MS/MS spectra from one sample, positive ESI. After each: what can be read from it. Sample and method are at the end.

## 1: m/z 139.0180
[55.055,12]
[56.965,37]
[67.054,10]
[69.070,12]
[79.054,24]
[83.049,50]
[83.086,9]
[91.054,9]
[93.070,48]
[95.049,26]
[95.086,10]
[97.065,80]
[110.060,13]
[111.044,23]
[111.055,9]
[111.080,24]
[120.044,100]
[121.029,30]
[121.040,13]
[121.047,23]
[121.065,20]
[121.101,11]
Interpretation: Likely calcium adduct ion: CaC4H7N2O+. A better scan would help confirm this. (p = 0.77). Eluted at 5.6 min.

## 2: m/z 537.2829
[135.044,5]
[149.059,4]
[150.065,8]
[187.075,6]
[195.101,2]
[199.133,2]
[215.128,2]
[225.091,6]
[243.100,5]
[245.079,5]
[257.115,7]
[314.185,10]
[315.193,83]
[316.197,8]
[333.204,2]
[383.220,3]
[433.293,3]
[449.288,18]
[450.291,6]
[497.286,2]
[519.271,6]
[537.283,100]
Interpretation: Likely formula C30H42O7 ([M+Na]+, ion C30H42NaO7+). A better scan would help confirm this. (p = 0.77). Eluted at 5.7 min.
Peaks: m/z 135.044 C8H7O2+; m/z 149.059 C9H9O2+; m/z 187.075 C12H11O2+; m/z 225.091 C15H13O2+; m/z 243.100 C13H16NaO3+; m/z 245.079 C12H14NaO4+; m/z 257.115 C14H18NaO3+; m/z 314.185 C18H27NaO3+•; m/z 315.193 C18H28NaO3+; m/z 519.271 C30H40NaO6+ loss of H2O; m/z 537.283 precursor
Structure candidates for C30H42O7 [M+Na]+, most likely first: 16% Cucurbitacin I, CC(C)(O)C=CC(=O)C(C)(O)C1C(O)CC2(C)C3CC=C4C(C=C(O)C(=O)C4(C)C)C3(C)C(=O)CC12C; 84% other

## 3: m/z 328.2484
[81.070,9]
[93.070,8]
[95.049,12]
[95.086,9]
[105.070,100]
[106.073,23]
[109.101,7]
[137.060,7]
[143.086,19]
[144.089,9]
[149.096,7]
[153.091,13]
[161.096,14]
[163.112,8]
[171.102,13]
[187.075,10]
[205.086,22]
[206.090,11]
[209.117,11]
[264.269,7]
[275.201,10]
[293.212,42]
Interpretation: Best ion formula, uncertain: C18H34NO4+. (p = 0.57). Eluted at 5.7 min.
Peaks: m/z 81.070 C6H9+; m/z 93.070 C7H9+; m/z 95.049 C6H7O+; m/z 95.086 C7H11+; m/z 105.070 C8H9+; m/z 109.101 C8H13+; m/z 137.060 C8H9O2+; m/z 143.086 C11H11+; m/z 149.096 C10H13O+; m/z 153.091 C9H13O2+; m/z 161.096 C11H13O+; m/z 163.112 C11H15O+; m/z 171.102 C9H15O3+; m/z 275.201 C18H27O2+ loss of 2 H2O + NH3; m/z 293.212 C18H29O3+ loss of H2O + NH3

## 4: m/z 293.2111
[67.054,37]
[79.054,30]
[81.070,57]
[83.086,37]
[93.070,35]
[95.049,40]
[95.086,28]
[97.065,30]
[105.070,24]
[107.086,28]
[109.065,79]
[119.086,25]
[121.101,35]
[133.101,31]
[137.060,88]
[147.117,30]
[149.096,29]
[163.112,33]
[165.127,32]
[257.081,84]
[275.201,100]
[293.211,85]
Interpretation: Likely formula C18H28O3 ([M+H]+, ion C18H29O3+). (p = 0.79). Eluted at 5.7 min.
Peaks: m/z 67.054 C5H7+; m/z 79.054 C6H7+; m/z 81.070 C6H9+; m/z 83.086 C6H11+; m/z 93.070 C7H9+; m/z 95.049 C6H7O+; m/z 95.086 C7H11+; m/z 97.065 C6H9O+; m/z 105.070 C8H9+; m/z 107.086 C8H11+; m/z 109.065 C7H9O+; m/z 119.086 C9H11+; m/z 121.101 C9H13+; m/z 133.101 C10H13+; m/z 137.060 C8H9O2+; m/z 147.117 C11H15+; m/z 149.096 C10H13O+; m/z 163.112 C11H15O+; m/z 165.127 C11H17O+; m/z 275.201 C18H27O2+ loss of H2O; m/z 293.211 precursor
Structure candidates for C18H28O3 [M+H]+, most likely first: 13% FA 18:4+1O, CCC=CCC1C(=O)C=CC1CCCCCCCC(=O)O; 87% other

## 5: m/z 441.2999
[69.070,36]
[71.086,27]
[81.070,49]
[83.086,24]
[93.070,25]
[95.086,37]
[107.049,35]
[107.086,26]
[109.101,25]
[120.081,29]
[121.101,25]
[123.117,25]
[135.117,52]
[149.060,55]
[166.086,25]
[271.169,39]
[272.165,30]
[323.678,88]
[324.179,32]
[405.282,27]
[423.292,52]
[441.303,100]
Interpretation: By mass alone: 135.117 C10H15+, 123.117 C9H15+, 121.101 C9H13+, 120.081 C8H10N+, 109.101 C8H13+, 107.086 C8H11+, 107.049 C7H7O+, 95.086 C7H11+, 93.070 C7H9+, 83.086 C6H11+, 81.070 C6H9+, 71.086 C5H11+, 69.070 C5H9+. Formula: undetermined. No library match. Eluted at 5.8 min.

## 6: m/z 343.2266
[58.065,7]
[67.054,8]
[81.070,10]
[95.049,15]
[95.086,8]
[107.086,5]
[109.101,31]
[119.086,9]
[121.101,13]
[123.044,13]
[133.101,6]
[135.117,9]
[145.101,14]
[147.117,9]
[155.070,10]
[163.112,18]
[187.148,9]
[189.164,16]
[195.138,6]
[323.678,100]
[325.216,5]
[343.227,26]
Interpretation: Composition C22H31O3+; not identified further. Class: Prenol lipids. (p = 0.98). Eluted at 5.8 min.
Peaks: m/z 67.054 C5H7+; m/z 81.070 C6H9+; m/z 95.049 C6H7O+; m/z 95.086 C7H11+; m/z 107.086 C8H11+; m/z 109.101 C8H13+; m/z 119.086 C9H11+; m/z 121.101 C9H13+; m/z 123.044 C7H7O2+; m/z 133.101 C10H13+; m/z 135.117 C10H15+; m/z 145.101 C11H13+; m/z 147.117 C11H15+; m/z 155.070 C8H11O3+; m/z 163.112 C11H15O+; m/z 187.148 C14H19+; m/z 189.164 C14H21+; m/z 195.138 C12H19O2+; m/z 325.216 C22H29O2+ loss of H2O; m/z 343.227 precursor

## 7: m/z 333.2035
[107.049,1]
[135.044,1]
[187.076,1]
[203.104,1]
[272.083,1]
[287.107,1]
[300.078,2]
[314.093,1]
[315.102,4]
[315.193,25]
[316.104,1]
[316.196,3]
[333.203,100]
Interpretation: Best ion formula, uncertain: C18H30NaO4+. (p = 0.61). Eluted at 5.9 min.
Peaks: m/z 203.104 C11H16NaO2+; m/z 315.193 C18H28NaO3+ loss of H2O; m/z 333.203 precursor

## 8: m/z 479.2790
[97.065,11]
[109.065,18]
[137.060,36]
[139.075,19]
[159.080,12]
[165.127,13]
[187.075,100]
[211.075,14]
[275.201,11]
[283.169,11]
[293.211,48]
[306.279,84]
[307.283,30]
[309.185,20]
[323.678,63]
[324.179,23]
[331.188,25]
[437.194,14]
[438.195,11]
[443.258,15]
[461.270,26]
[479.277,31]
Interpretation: Best ion formula, uncertain: C30H39O5+. Another ion of the same compound would help confirm this. (p = 0.61). Eluted at 5.9 min.
Peaks: m/z 97.065 C6H9O+; m/z 109.065 C7H9O+; m/z 137.060 C8H9O2+; m/z 139.075 C8H11O2+; m/z 159.080 C11H11O+; m/z 165.127 C11H17O+; m/z 187.075 C12H11O2+; m/z 211.075 C14H11O2+; m/z 275.201 C18H27O2+; m/z 283.169 C19H23O2+; m/z 293.211 C18H29O3+; m/z 309.185 C21H25O2+; m/z 443.258 C30H35O3+ loss of 2 H2O; m/z 461.270 C30H37O4+ loss of H2O; m/z 479.277 precursor

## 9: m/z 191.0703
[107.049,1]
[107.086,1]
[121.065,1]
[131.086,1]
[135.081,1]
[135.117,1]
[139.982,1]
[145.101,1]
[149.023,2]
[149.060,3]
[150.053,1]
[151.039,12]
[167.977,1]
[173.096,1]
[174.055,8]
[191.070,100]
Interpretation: Best ion formula, uncertain: C11H11O3+. May be an in-source fragment. (p = 0.85). Eluted at 6.0 min.
Peaks: m/z 107.049 C7H7O+ loss of C4H4O2; m/z 107.086 C8H11+ loss of C3O3; m/z 121.065 C8H9O+ loss of C3H2O2; m/z 135.081 C9H11O+ loss of C2O2; m/z 149.023 C8H5O3+ loss of C3H6; m/z 149.060 C9H9O2+ loss of C2H2O; m/z 151.039 C8H7O3+ loss of C3H4; m/z 191.070 precursor

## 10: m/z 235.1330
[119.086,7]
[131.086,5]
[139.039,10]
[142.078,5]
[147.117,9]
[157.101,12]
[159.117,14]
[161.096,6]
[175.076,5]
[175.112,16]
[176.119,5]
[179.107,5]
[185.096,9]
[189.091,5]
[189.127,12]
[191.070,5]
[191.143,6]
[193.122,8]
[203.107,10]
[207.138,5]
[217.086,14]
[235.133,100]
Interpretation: Likely formula C14H18O3 ([M+H]+, ion C14H19O3+). Class: Pyrans. (p = 0.90). Eluted at 6.0 min.
Peaks: m/z 119.086 C9H11+; m/z 131.086 C10H11+; m/z 139.039 C7H7O3+ loss of C7H12; m/z 142.078 C11H10+•; m/z 147.117 C11H15+ loss of C3H4O3; m/z 157.101 C12H13+ loss of C2H6O3; m/z 159.117 C12H15+ loss of C2H4O3; m/z 161.096 C11H13O+ loss of C3H6O2; m/z 175.076 C11H11O2+ loss of C3H8O; m/z 175.112 C12H15O+ loss of C2H4O2; m/z 176.119 C12H16O+•; m/z 179.107 C11H15O2+ loss of C3H4O; m/z 185.096 C13H13O+ loss of CH6O2; m/z 189.091 C12H13O2+ loss of C2H6O; m/z 189.127 C13H17O+ loss of CH2O2; m/z 191.070 C11H11O3+ loss of C3H8; m/z 191.143 C13H19O+ loss of CO2; m/z 193.122 C12H17O2+ loss of C2H2O; m/z 203.107 C13H15O2+ loss of CH4O; m/z 207.138 C13H19O2+ loss of CO; m/z 235.133 precursor
Structure candidates for C14H18O3 [M+H]+, most likely first: 28% Phomenin B, CC=C(C)C=C(C)c1cc(OC)c(C)c(=O)o1; 14% CC=C(C)C=C(C)c1oc(=O)cc(OC)c1C; 4% CCC=C(C)C=Cc1cc(OC)c(C)c(=O)o1; 54% other

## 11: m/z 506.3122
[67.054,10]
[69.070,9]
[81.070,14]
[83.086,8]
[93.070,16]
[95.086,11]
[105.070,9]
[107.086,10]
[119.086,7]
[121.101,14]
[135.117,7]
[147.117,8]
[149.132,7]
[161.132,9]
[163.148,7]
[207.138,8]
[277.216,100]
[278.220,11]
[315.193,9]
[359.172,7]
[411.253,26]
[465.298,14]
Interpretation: Best ion formula, uncertain: C28H44NO7+. A better scan would help confirm this. (p = 0.81). Eluted at 6.0 min.
Peaks: m/z 67.054 C5H7+; m/z 69.070 C5H9+; m/z 81.070 C6H9+; m/z 83.086 C6H11+; m/z 93.070 C7H9+; m/z 95.086 C7H11+; m/z 105.070 C8H9+; m/z 107.086 C8H11+; m/z 119.086 C9H11+; m/z 121.101 C9H13+; m/z 135.117 C10H15+; m/z 147.117 C11H15+; m/z 149.132 C11H17+; m/z 161.132 C12H17+; m/z 163.148 C12H19+; m/z 207.138 C13H19O2+; m/z 277.216 C18H29O2+; m/z 411.253 C26H35O4+ loss of C2H9NO3

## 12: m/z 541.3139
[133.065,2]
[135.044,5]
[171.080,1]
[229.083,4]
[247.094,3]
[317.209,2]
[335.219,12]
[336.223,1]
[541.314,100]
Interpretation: Best ion formula, uncertain: C30H46NaO7+. (p = 0.68). Eluted at 6.0 min.
Peaks: m/z 133.065 C9H9O+; m/z 135.044 C8H7O2+; m/z 171.080 C12H11O+; m/z 229.083 C12H14NaO3+; m/z 247.094 C12H16NaO4+; m/z 317.209 C18H30NaO3+; m/z 335.219 C18H32NaO4+; m/z 541.314 precursor

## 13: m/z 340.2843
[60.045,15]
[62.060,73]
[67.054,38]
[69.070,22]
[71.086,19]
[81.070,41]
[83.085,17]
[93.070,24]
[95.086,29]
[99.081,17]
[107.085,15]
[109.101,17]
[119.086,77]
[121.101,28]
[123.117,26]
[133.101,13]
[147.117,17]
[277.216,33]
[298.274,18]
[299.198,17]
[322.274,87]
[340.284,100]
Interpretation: Likely formula C20H37NO3 ([M+H]+, ion C20H38NO3+). (p = 0.88). Eluted at 6.1 min.
Peaks: m/z 60.045 C2H6NO+; m/z 62.060 C2H8NO+; m/z 67.054 C5H7+; m/z 69.070 C5H9+; m/z 71.086 C5H11+; m/z 81.070 C6H9+; m/z 83.085 C6H11+; m/z 93.070 C7H9+; m/z 95.086 C7H11+; m/z 99.081 C6H11O+; m/z 107.085 C8H11+; m/z 109.101 C8H13+; m/z 119.086 C9H11+; m/z 121.101 C9H13+; m/z 123.117 C9H15+; m/z 133.101 C10H13+; m/z 147.117 C11H15+; m/z 277.216 C18H29O2+ loss of C2H9NO; m/z 298.274 C18H36NO2+ loss of C2H2O; m/z 322.274 C20H36NO2+ loss of H2O; m/z 340.284 precursor

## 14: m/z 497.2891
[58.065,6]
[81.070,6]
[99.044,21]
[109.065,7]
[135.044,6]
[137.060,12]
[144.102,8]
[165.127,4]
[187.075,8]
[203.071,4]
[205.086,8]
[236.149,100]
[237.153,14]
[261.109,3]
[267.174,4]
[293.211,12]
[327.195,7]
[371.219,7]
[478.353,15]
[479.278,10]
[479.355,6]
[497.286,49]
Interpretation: Best ion formula, uncertain: C30H41O6+. A better scan would help confirm this. Eluted at 6.1 min.

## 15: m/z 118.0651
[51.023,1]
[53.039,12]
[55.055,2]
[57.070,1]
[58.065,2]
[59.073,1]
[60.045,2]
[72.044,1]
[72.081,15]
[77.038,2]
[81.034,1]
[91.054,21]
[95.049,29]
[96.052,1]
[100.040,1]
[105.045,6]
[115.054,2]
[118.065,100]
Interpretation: Best ion formula, uncertain: C8H8N+. Eluted at 6.2 min.

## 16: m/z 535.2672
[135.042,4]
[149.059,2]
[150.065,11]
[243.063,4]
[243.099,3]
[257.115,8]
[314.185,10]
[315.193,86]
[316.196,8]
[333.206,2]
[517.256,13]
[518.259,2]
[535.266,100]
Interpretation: Precursor loses H2O to 517.256. Formula: undetermined. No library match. Eluted at 6.2 min.

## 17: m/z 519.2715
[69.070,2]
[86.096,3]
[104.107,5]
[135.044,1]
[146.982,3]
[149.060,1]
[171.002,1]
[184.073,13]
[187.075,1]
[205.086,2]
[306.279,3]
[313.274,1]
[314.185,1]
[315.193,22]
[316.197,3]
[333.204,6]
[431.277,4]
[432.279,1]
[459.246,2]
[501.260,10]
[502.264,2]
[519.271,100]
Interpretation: Precursor loses H2O to 501.260. By mass alone: 104.107 C5H14NO+, 86.096 C5H12N+, 69.070 C5H9+. Formula: undetermined. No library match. Eluted at 6.3 min.

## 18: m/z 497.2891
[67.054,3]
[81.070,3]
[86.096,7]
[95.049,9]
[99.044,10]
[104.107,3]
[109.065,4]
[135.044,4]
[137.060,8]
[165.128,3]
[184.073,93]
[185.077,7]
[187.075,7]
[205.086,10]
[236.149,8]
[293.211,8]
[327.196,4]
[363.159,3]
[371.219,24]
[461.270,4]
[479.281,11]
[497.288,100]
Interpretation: By mass alone: 137.060 C8H9O2+, 99.044 C5H7O2+, 95.049 C6H7O+, 86.096 C5H12N+. Formula: undetermined. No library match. Eluted at 6.4 min.

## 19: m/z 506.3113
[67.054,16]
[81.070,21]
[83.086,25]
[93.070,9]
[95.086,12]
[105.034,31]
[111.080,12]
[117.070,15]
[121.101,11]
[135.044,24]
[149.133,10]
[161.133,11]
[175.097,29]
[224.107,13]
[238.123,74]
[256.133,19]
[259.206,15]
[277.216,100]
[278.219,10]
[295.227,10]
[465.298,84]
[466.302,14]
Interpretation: Best ion formula, uncertain: C28H44NO7+. (p = 0.80). Eluted at 6.4 min.
Peaks: m/z 67.054 C5H7+; m/z 81.070 C6H9+; m/z 83.086 C6H11+; m/z 93.070 C7H9+; m/z 95.086 C7H11+; m/z 105.034 C7H5O+; m/z 111.080 C7H11O+; m/z 117.070 C9H9+; m/z 121.101 C9H13+; m/z 135.044 C8H7O2+; m/z 149.133 C11H17+; m/z 161.133 C12H17+; m/z 175.097 C8H15O4+; m/z 224.107 C15H14NO+; m/z 238.123 C16H16NO+; m/z 256.133 C16H18NO2+; m/z 259.206 C18H27O+; m/z 277.216 C18H29O2+; m/z 295.227 C18H31O3+

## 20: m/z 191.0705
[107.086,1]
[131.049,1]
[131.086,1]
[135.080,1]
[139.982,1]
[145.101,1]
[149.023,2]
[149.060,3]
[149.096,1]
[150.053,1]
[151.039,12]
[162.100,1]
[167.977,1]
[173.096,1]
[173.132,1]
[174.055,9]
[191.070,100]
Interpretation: Likely calcium adduct ion: CaC5H15N2O3+. (p = 0.74). Eluted at 6.5 min.

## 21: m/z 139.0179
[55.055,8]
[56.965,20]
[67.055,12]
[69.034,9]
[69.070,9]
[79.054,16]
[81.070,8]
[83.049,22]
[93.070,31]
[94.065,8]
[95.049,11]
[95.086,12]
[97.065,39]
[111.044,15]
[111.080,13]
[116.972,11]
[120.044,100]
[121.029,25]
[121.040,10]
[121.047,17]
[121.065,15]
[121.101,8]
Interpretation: Likely calcium adduct ion: CaC4H7N2O+. A better scan would help confirm this. (p = 0.77). Eluted at 6.5 min.

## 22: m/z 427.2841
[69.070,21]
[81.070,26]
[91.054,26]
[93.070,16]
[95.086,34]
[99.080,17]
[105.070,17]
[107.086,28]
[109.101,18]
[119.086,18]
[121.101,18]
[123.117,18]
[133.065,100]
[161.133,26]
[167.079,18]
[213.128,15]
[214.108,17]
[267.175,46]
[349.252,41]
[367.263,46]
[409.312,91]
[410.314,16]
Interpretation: Best ion formula, uncertain: C27H39O4+. (p = 0.79). Eluted at 6.5 min.
Peaks: m/z 69.070 C5H9+; m/z 81.070 C6H9+; m/z 91.054 C7H7+; m/z 93.070 C7H9+; m/z 95.086 C7H11+; m/z 99.080 C6H11O+; m/z 105.070 C8H9+; m/z 107.086 C8H11+; m/z 109.101 C8H13+; m/z 119.086 C9H11+; m/z 121.101 C9H13+; m/z 123.117 C9H15+; m/z 133.065 C9H9O+; m/z 161.133 C12H17+; m/z 213.128 C15H17O+; m/z 267.175 C19H23O+; m/z 349.252 C25H33O+ loss of C2H6O3; m/z 367.263 C25H35O2+ loss of C2H4O2

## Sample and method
Organism or sample type: Alternaria
Acquired on: Q Exactive
Extract: ethyl acetate
Time: 3 weeks
Method: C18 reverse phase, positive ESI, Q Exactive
Material: fungal culture extract
Data set: Chemical and Genetic Fungal Diversity
